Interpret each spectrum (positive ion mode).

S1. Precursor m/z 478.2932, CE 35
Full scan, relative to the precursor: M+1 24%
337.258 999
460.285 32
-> Tentative composition C23H45NO7P+. A better scan would help confirm this. Eluted at 40.0 min.

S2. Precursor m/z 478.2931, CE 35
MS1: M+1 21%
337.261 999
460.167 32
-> Tentatively the lipid LPE 18:2 (C23H44NO7P, [M+H]+). A better scan would help confirm this. Confidence 0.66. Eluted at 39.8 min.

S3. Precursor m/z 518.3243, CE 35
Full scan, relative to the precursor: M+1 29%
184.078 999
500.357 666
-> Tentative composition C26H49NO7P+. A better scan would help confirm this. Some main peaks are unassigned, so the spectrum may be mixed. Eluted at 39.1 min.

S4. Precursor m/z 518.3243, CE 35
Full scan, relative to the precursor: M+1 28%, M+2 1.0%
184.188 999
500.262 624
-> Tentative composition C26H49NO7P+. A better scan would help confirm this. Some main peaks are unassigned, so the spectrum may be mixed. Eluted at 39.1 min.

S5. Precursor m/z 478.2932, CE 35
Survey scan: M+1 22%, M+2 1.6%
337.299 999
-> Tentatively the lipid LPE 18:2 (C23H44NO7P, [M+H]+). A better scan would help confirm this. Confidence 0.66. Eluted at 39.9 min.

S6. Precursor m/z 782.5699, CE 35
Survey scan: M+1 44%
255.953 60
313.267 240
331.368 81
374.425 99
376.033 81
379.437 71
385.180 82
478.369 551
496.141 433
506.377 81 C30H53NO3P+
524.308 138 C28H47NO6P+
526.293 999 C27H45NO7P+
537.657 117
539.367 68 C27H56O8P+
577.608 55
589.700 119
597.346 93
599.545 104 C40H71O3+
622.529 65
650.887 70
652.038 268
652.891 80
707.924 334
708.529 135 C41H75NO6P+ (loss of C3H6O2)
717.569 119
722.620 334
723.532 136 C42H76O7P+ (loss of C2H5NO)
745.322 73
-> Tentative composition C44H81NO8P+. A better scan would help confirm this. Confidence 0.73. Eluted at 40.9 min.

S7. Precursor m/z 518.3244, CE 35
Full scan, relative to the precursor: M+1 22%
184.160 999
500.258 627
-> Tentative composition C26H49NO7P+. A better scan would help confirm this. Some main peaks are unassigned, so the spectrum may be mixed. Eluted at 39.1 min.

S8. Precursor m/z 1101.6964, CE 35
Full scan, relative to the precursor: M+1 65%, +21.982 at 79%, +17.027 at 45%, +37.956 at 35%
339.240 44
485.262 146
486.259 58
504.416 42
607.333 101
647.155 246
665.201 999 C29H29N8O11+
891.343 36
892.139 38
970.467 31
1043.245 170
1083.593 212
-> Tentatively Aureobasidin A, CCC(C)C1NC(=O)C2CCCN2C(=O)C(Cc2ccccc2)N(C)C(=O)C(Cc2ccccc2)NC(=O)C(C(C)C)N(C)C(=O)C(C(C)CC)OC(=O)C(C(C)(C)O)N(C)C(=O)C(CC(C)C)NC(=O)C(C(C)C)N(C)C1=O or a related isomer (C60H92N8O11, [M+H]+). Class: Peptidomimetics. A better scan would help confirm this. Confidence 0.52. Eluted at 38.4 min.
Ranked candidates for C60H92N8O11 [M+H]+: Aureobasidin A, CCC(C)C1NC(=O)C2CCCN2C(=O)C(Cc2ccccc2)N(C)C(=O)C(Cc2ccccc2)NC(=O)C(C(C)C)N(C)C(=O)C(C(C)CC)OC(=O)C(C(C)(C)O)N(C)C(=O)C(CC(C)C)NC(=O)C(C(C)C)N(C)C1=O 52% | CCC(C)C1OC(=O)C(C(C)(C)O)N(C)C(=O)C(CC(C)C)NC(=O)C(C(C)C)N(C)C(=O)C(CC(C)C)NC(=O)C2CCCN2C(=O)C(Cc2ccccc2)N(C)C(=O)C(Cc2ccccc2)NC(=O)C(C(C)C)N(C)C1=O 9% | CCC(C)C1NC(=O)C2CCCN2C(=O)C(Cc2ccccc2)N(C)C(=O)C(Cc2ccccc2)NC(=O)C(C(C)C)N(C)C(=O)C(C(C)CC)OC(=O)C(C(O)CC)N(C)C(=O)C(CC(C)C)NC(=O)C(C(C)C)N(C)C1=O 4% | CCC(C)C1N=C(O)C2CCCN2C(=O)C(C(O)c2ccccc2)N(C)C(=O)C(Cc2ccccc2)N=C(O)C(C(C)C)N(C)C(=O)C(C(C)CC)OC(=O)C(C(C)C)N(C)C(=O)C(CC(C)C)N=C(O)C(C(C)C)N(C)C1=O 4% | CCC(C)C1NC(=O)C2CCCN2C(=O)C(Cc2ccccc2)N(C)C(=O)C(Cc2ccccc2)NC(=O)C(C(C)C)N(C)C(=O)C(C(C)CC)OC(=O)C(C(C)CO)N(C)C(=O)C(CC(C)C)NC(=O)C(C(C)C)N(C)C1=O 3% | not listed 28%

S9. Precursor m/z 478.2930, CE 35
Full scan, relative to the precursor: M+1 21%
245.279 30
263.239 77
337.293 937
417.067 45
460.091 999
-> Tentative composition C23H45NO7P+. A better scan would help confirm this. Some main peaks are unassigned, so the spectrum may be mixed. Eluted at 40.6 min.

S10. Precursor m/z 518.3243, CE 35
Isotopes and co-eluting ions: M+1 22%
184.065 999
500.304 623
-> Tentative composition C26H49NO7P+. Class: Glycerophospholipids. Confidence 0.72. Eluted at 39.1 min.

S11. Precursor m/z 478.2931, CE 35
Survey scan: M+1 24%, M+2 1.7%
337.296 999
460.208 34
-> Tentatively the lipid LPE 18:2 (C23H44NO7P, [M+H]+). A better scan would help confirm this. Confidence 0.66. Eluted at 39.9 min.

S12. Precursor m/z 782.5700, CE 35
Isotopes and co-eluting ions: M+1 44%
243.293 60
311.240 60 C22H31O+
339.324 51 C22H43O2+
387.010 64
416.899 83
424.074 114
478.320 521
496.346 435
498.347 269
504.271 188 C24H43NO8P+
524.764 64
526.402 999 C30H57NO4P+
544.434 87 C34H58NO4+
579.407 167 C30H60O8P+
598.474 222
599.298 122
640.393 336 C34H59NO8P+
641.222 88
651.053 78
659.091 101
679.390 77
684.764 60
698.355 77
707.910 179
722.170 234
723.310 563
754.093 54
763.211 156
-> Tentatively the lipid PC 36:4 (C44H80NO8P, [M+H]+). Confidence 0.57. Eluted at 42.3 min.

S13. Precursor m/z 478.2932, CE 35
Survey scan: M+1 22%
337.240 999 C20H33O4+
-> Tentative composition C23H45NO7P+. A better scan would help confirm this. Confidence 0.70. Eluted at 39.8 min.

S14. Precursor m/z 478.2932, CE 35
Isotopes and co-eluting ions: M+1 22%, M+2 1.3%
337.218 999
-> Tentative composition C23H45NO7P+. A better scan would help confirm this. Some main peaks are unassigned, so the spectrum may be mixed. Eluted at 39.8 min.

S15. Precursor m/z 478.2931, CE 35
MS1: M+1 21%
337.252 999 C17H38O4P+
460.104 34
-> Tentative composition C23H45NO7P+. A better scan would help confirm this. Confidence 0.70. Eluted at 39.9 min.

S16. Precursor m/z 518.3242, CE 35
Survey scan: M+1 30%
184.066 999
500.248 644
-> Tentative composition C26H49NO7P+. Class: Glycerophospholipids. A better scan would help confirm this. Confidence 0.71. Eluted at 39.0 min.

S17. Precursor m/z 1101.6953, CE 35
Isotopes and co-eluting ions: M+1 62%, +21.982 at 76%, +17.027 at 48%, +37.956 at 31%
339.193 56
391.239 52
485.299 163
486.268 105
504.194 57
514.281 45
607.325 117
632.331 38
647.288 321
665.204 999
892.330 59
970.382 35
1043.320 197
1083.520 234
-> Tentatively Aureobasidin A, CCC(C)C1NC(=O)C2CCCN2C(=O)C(Cc2ccccc2)N(C)C(=O)C(Cc2ccccc2)NC(=O)C(C(C)C)N(C)C(=O)C(C(C)CC)OC(=O)C(C(C)(C)O)N(C)C(=O)C(CC(C)C)NC(=O)C(C(C)C)N(C)C1=O or a related isomer (C60H92N8O11, [M+H]+). A better scan would help confirm this. Confidence 0.52. Eluted at 40.2 min.
Ranked candidates for C60H92N8O11 [M+H]+: Aureobasidin A, CCC(C)C1NC(=O)C2CCCN2C(=O)C(Cc2ccccc2)N(C)C(=O)C(Cc2ccccc2)NC(=O)C(C(C)C)N(C)C(=O)C(C(C)CC)OC(=O)C(C(C)(C)O)N(C)C(=O)C(CC(C)C)NC(=O)C(C(C)C)N(C)C1=O 52% | CCC(C)C1OC(=O)C(C(C)(C)O)N(C)C(=O)C(CC(C)C)NC(=O)C(C(C)C)N(C)C(=O)C(CC(C)C)NC(=O)C2CCCN2C(=O)C(Cc2ccccc2)N(C)C(=O)C(Cc2ccccc2)NC(=O)C(C(C)C)N(C)C1=O 6% | CCC(C)C1NC(=O)C2CCCN2C(=O)C(Cc2ccccc2)N(C)C(=O)C(Cc2ccccc2)NC(=O)C(C(C)C)N(C)C(=O)C(C(C)CC)OC(=O)C(C(O)CC)N(C)C(=O)C(CC(C)C)NC(=O)C(C(C)C)N(C)C1=O 3% | not listed 39%

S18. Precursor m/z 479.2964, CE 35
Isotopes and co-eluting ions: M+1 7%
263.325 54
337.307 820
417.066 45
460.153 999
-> Tentative composition C23H45NO7P+. The selected precursor is its M+1 isotope peak. Eluted at 40.6 min.

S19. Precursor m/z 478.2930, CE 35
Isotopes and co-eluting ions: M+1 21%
337.284 999 C18H42O3P+
-> Tentative composition C23H45NO7P+. A better scan would help confirm this. Confidence 0.70. Eluted at 39.9 min.

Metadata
Species named by the depositors: Spinacia oleracea
Mass spectrometer: LTQ-FT (Thermo Fisher Scientific)
Sample: cultivar: Wasesaradaakari; organism: Spinacia oleracea; tissue: leaf; treatment: UV cut film
